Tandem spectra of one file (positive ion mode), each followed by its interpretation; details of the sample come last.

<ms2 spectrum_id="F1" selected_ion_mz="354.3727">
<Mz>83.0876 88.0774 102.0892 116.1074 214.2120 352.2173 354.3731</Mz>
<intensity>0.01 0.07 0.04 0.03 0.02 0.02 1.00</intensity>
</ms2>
C23H48NO+; most likely C23H47NO as [M+H]+. No structure assigned. Class: Fatty Acyls. This scan alone may not settle the call. Confidence 0.90. Observed at 605 s.
Ranked candidates for C23H47NO [M+H]+: 0.10 N,N-dimethylhenicosanamide, CCCCCCCCCCCCCCCCCCCCC(=O)N(C)C; 0.03 N-methyldocosanamide, CCCCCCCCCCCCCCCCCCCCCC(=O)NC; 0.87 other
Peak formulas, by exact mass: 354.3731 = C23H48NO+ precursor; 116.1074 = C6H14NO+; 88.0774 = C4H10NO+

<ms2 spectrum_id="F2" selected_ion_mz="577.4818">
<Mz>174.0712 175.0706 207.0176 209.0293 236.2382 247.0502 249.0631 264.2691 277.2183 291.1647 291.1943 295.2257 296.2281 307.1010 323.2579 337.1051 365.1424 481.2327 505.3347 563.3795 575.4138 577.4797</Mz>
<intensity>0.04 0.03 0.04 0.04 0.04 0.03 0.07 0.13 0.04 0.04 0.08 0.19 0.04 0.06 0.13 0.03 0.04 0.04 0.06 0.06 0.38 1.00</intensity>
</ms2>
Composition C34H66NaO5+; not identified further. Another ion of the same compound would help confirm this. Observed at 605 s.

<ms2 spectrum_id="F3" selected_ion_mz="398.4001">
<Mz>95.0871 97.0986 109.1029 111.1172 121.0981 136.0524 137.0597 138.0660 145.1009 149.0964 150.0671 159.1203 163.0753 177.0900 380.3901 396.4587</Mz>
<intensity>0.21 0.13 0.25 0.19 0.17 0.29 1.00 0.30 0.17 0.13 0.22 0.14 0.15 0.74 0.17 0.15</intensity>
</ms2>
Best ion formula, uncertain: C25H52NO2+. This scan alone may not settle the call. Observed at 610 s.

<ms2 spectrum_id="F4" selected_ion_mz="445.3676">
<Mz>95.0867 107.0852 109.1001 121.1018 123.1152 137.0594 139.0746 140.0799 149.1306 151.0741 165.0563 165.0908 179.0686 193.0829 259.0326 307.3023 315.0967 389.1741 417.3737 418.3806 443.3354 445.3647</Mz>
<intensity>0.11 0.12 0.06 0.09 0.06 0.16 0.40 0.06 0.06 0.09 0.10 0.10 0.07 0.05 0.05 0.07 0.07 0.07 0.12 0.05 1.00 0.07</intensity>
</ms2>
C29H49O3+; most likely C29H48O3 as [M+H]+. No structure assigned. This scan alone may not settle the call. Confidence 0.70. Observed at 612 s.
Ranked candidates for C29H48O3 [M+H]+: 0.06 Cc1c(C)c2c(c(C)c1O)CCC(C)(CCCC(C)CCCC(C)CCCC(C)C=O)O2 (in silico); 0.03 Cc1c(C)c2c(c(C)c1O)CC(=O)C(C)(CCCC(C)CCCC(C)CCCC(C)C)O2; 0.03 Cc1c(C)c2c(c(C)c1O)CCC(C)(CCCC(C)CCCC(C)CCCC1(C)CO1)O2 (in silico); 0.88 other
Peak formulas, by exact mass: 445.3647 = C29H49O3+ precursor; 417.3737 = C28H49O2+ (CO lost); 307.3023 = C21H39O+; 179.0686 = C10H11O3+; 165.0908 = C10H13O2+; 165.0563 = C9H9O3+; 151.0741 = C9H11O2+; 139.0746 = C8H11O2+; 137.0594 = C8H9O2+; 121.1018 = C9H13+; 109.1001 = C8H13+; 107.0852 = C8H11+; 95.0867 = C7H11+

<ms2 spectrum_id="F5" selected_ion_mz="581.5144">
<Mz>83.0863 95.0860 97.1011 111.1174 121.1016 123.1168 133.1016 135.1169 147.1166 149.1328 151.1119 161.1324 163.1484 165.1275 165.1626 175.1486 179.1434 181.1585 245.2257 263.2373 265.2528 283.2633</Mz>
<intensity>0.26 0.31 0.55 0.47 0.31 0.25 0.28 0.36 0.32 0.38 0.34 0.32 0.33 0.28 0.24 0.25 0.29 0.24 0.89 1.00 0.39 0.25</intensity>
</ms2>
C36H69O5+; most likely C36H68O5 as [M+H]+. No structure assigned. Confidence 0.72. Observed at 613 s.
Ranked candidates for C36H68O5 [M+H]+: 0.16 12-(12-hydroxyoctadecanoyloxy)octadec-9-enoic acid, CCCCCCC(O)CCCCCCCCCCC(=O)OC(CC=CCCCCCCCC(=O)O)CCCCCC; 0.07 [(Z,12R)-12-hydroxyoctadec-9-enoyl] 12-hydroxyoctadecanoate, CCCCCCC(O)CC=CCCCCCCCC(=O)OC(=O)CCCCCCCCCCC(O)CCCCCC; 0.77 other
Peak formulas, by exact mass: 283.2633 = C18H35O2+; 265.2528 = C18H33O+; 263.2373 = C18H31O+; 245.2257 = C18H29+; 181.1585 = C12H21O+; 179.1434 = C12H19O+; 175.1486 = C13H19+; 165.1626 = C12H21+; 165.1275 = C11H17O+; 163.1484 = C12H19+; 161.1324 = C12H17+; 151.1119 = C10H15O+; 149.1328 = C11H17+; 147.1166 = C11H15+; 135.1169 = C10H15+; 133.1016 = C10H13+; 123.1168 = C9H15+; 121.1016 = C9H13+; 111.1174 = C8H15+; 97.1011 = C7H13+; 95.0860 = C7H11+; 83.0863 = C6H11+

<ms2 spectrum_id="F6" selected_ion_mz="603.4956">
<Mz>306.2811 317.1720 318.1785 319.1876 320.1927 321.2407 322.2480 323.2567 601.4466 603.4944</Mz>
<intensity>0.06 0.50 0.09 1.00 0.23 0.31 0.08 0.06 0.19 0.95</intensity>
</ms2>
Best ion formula, uncertain: C36H68NaO5+. Another ion of the same compound would help confirm this. Confidence 0.69. Observed at 615 s.

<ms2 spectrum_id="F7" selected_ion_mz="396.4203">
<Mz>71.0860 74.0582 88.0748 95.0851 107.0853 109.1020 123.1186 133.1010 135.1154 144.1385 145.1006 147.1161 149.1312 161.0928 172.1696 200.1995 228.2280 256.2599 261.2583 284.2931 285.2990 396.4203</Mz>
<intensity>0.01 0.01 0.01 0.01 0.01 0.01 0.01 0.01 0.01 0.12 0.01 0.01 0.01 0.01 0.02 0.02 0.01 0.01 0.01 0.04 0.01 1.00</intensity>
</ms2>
Best ion formula, uncertain: C26H54NO+. Confidence 0.73. Observed at 621 s.
Ranked candidates for C26H53NO [M+H]+: 0.06 16-methyl-N-octylheptadecanamide, CCCCCCCCNC(=O)CCCCCCCCCCCCCCC(C)C; 0.06 N-octadecyloctanamide, CCCCCCCCCCCCCCCCCCNC(=O)CCCCCCC; 0.88 other
Peak formulas, by exact mass: 396.4203 = C26H54NO+ precursor; 284.2931 = C18H38NO+; 200.1995 = C12H26NO+; 172.1696 = C10H22NO+; 149.1312 = C11H17+; 144.1385 = C8H18NO+; 135.1154 = C10H15+; 123.1186 = C9H15+; 109.1020 = C8H13+; 107.0853 = C8H11+; 95.0851 = C7H11+; 88.0748 = C4H10NO+; 71.0860 = C5H11+

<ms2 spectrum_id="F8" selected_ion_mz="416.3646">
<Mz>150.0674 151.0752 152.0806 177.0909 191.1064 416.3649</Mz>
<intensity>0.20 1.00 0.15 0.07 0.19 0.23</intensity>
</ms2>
Ranked ion formulas (unconfirmed): C26H46N3O+ (94% of fragment height). The first would be C26H45N3O as [M+H]+. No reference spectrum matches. Observed at 622 s.

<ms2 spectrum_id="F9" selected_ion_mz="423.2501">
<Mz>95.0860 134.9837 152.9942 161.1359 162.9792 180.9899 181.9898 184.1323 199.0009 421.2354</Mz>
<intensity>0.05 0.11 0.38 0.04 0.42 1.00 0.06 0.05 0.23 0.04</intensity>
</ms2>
Tentatively dibutyl 2-dibutoxyphosphorylbutanedioate, CCCCOC(=O)CC(C(=O)OCCCC)P(=O)(OCCCC)OCCCC (C20H39O7P, [M+H]+). Class: Organic phosphonic acids and derivatives. Confidence 0.63. Observed at 624 s.
Ranked candidates for C20H39O7P [M+H]+: 0.63 dibutyl 2-dibutoxyphosphorylbutanedioate, CCCCOC(=O)CC(C(=O)OCCCC)P(=O)(OCCCC)OCCCC; 0.37 other
Peak formulas, by exact mass: 180.9899 = C4H6O6P+; 162.9792 = C4H4O5P+; 152.9942 = C3H6O5P+; 134.9837 = C3H4O4P+; 95.0860 = C7H11+

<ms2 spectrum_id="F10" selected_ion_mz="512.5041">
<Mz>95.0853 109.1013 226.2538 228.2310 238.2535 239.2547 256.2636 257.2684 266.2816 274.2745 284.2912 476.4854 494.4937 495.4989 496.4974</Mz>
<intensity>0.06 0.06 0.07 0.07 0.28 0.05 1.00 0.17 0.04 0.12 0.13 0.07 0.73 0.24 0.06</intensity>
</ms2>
C32H66NO3+; most likely C32H65NO3 as [M+H]+. No structure assigned. Confidence 1.00. Observed at 629 s.
Peak formulas, by exact mass: 494.4937 = C32H64NO2+ (H2O lost); 476.4854 = C32H62NO+ (2 H2O lost); 274.2745 = C16H36NO2+; 266.2816 = C18H36N+; 256.2636 = C16H34NO+; 238.2535 = C16H32N+; 228.2310 = C14H30NO+; 226.2538 = C15H32N+; 109.1013 = C8H13+; 95.0853 = C7H11+

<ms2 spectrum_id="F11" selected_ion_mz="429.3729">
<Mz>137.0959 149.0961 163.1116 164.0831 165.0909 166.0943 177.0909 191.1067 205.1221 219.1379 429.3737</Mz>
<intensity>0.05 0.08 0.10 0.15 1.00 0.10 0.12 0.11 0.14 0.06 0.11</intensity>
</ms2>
C29H49O2+; most likely C29H48O2 as [M+H]+. No structure assigned. Confidence 0.74. Observed at 637 s.
Ranked candidates for C29H48O2 [M+H]+: 0.30 C=C(C)CCCC(C)CCCC(C)CCCC1(C)CCc2c(C)c(O)c(C)c(C)c2O1; 0.03 C=C(C)C(CCC(C)CCCC(C)C)CCC1(C)CCc2c(C)c(O)c(C)c(C)c2O1; 0.67 other
Peak formulas, by exact mass: 429.3737 = C29H49O2+ precursor; 219.1379 = C14H19O2+; 205.1221 = C13H17O2+; 191.1067 = C12H15O2+; 177.0909 = C11H13O2+; 165.0909 = C10H13O2+; 163.1116 = C11H15O+; 149.0961 = C10H13O+; 137.0959 = C9H13O+

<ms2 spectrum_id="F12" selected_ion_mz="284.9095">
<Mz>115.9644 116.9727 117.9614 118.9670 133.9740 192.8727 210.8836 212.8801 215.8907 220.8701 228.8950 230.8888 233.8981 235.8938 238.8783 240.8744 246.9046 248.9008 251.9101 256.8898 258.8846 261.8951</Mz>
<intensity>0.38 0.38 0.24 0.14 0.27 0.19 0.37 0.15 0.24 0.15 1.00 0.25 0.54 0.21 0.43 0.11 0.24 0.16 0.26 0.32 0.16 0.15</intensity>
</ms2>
Likely inorganic or metal-containing ion. Confidence 0.80. Observed at 653 s.

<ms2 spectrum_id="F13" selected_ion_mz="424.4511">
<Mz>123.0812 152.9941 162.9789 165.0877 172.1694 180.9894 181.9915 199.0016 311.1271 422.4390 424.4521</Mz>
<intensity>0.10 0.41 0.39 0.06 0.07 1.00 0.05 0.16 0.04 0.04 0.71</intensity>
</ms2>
Best ion formula, uncertain: C28H58NO+. This scan alone may not settle the call. Some main peaks are unassigned, so the spectrum may be mixed. Observed at 659 s.

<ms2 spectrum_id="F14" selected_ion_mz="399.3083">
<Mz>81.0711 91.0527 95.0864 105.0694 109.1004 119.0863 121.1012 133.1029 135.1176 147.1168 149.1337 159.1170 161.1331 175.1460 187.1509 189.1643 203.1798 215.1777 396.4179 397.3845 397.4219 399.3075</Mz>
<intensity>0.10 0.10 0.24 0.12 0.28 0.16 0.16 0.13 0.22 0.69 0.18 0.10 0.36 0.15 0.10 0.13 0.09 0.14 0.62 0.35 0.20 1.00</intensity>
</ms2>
By mass alone: 161.1331 C12H17+, 149.1337 C11H17+, 135.1176 C10H15+, 119.0863 C9H11+, 95.0864 C7H11+, 81.0711 C6H9+. Formula: undetermined. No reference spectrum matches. Observed at 661 s.

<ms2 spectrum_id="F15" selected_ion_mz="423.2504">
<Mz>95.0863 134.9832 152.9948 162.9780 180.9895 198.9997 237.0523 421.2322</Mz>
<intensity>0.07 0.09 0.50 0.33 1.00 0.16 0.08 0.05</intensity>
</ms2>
Tentatively dibutyl 2-dibutoxyphosphorylbutanedioate, CCCCOC(=O)CC(C(=O)OCCCC)P(=O)(OCCCC)OCCCC (C20H39O7P, [M+H]+). Confidence 0.63. Observed at 666 s.
Ranked candidates for C20H39O7P [M+H]+: 0.63 dibutyl 2-dibutoxyphosphorylbutanedioate, CCCCOC(=O)CC(C(=O)OCCCC)P(=O)(OCCCC)OCCCC; 0.37 other
Peak formulas, by exact mass: 237.0523 = C8H14O6P+; 198.9997 = C4H8O7P+; 180.9895 = C4H6O6P+; 162.9780 = C4H4O5P+; 152.9948 = C3H6O5P+; 134.9832 = C3H4O4P+; 95.0863 = C7H11+

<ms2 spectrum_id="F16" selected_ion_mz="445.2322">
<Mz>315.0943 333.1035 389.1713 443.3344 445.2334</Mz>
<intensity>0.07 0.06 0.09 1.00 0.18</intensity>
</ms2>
Composition C20H39NaO7P+; not identified further. Another ion of the same compound would help confirm this. Some main peaks are unassigned, so the spectrum may be mixed. Observed at 668 s.

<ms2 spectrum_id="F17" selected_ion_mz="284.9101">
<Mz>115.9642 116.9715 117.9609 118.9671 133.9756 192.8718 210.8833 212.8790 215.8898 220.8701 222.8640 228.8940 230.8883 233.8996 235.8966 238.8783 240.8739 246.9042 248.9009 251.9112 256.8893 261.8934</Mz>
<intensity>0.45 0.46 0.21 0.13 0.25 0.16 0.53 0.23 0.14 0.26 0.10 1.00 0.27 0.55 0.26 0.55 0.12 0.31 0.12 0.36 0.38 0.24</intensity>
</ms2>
Likely inorganic or metal-containing ion. Confidence 0.80. Observed at 685 s.

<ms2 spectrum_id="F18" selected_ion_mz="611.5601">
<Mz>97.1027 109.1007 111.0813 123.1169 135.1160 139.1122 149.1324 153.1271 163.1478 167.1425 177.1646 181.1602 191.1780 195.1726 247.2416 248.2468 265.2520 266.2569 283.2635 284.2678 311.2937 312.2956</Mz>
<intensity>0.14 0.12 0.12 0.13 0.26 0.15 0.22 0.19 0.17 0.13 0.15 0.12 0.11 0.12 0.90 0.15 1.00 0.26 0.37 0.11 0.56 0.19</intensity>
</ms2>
Best ion formula, uncertain: C38H75O5+. Confidence 0.58. Observed at 699 s.
Peak formulas, by exact mass: 311.2937 = C20H39O2+; 283.2635 = C18H35O2+; 265.2520 = C18H33O+; 247.2416 = C18H31+; 195.1726 = C13H23O+; 191.1780 = C14H23+; 181.1602 = C12H21O+; 177.1646 = C13H21+; 167.1425 = C11H19O+; 163.1478 = C12H19+; 153.1271 = C10H17O+; 149.1324 = C11H17+; 139.1122 = C9H15O+; 135.1160 = C10H15+; 123.1169 = C9H15+; 111.0813 = C7H11O+; 109.1007 = C8H13+; 97.1027 = C7H13+

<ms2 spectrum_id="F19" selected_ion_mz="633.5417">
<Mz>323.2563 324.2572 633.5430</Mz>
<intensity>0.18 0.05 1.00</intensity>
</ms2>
Best ion formula, uncertain: C40H73O5+. This scan alone may not settle the call. Confidence 0.74. Observed at 699 s.
Peak formulas, by exact mass: 633.5430 = C40H73O5+ precursor; 323.2563 = C20H35O3+

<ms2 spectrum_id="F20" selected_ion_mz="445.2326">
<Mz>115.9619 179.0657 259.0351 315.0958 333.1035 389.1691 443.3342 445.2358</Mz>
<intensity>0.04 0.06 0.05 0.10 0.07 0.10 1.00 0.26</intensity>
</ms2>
Best ion formula, uncertain: C20H39NaO7P+. Some main peaks are unassigned, so the spectrum may be mixed. Observed at 705 s.

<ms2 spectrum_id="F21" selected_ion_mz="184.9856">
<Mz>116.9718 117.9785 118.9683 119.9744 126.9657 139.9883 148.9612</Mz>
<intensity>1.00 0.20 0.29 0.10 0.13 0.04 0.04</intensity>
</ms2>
Likely inorganic or metal-containing ion. Confidence 0.80. Observed at 706 s.

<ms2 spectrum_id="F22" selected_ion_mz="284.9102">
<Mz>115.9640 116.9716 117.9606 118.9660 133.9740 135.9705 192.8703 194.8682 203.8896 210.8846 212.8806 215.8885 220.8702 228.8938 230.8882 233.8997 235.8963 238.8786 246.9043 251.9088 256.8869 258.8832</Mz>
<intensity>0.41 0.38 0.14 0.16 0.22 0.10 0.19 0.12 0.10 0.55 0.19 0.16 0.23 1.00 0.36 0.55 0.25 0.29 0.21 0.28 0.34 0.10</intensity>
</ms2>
Likely inorganic or metal-containing ion. Confidence 0.80. Observed at 725 s.

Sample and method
Sample origin: Homo sapiens
Mass spectrometer: maXis
Preparation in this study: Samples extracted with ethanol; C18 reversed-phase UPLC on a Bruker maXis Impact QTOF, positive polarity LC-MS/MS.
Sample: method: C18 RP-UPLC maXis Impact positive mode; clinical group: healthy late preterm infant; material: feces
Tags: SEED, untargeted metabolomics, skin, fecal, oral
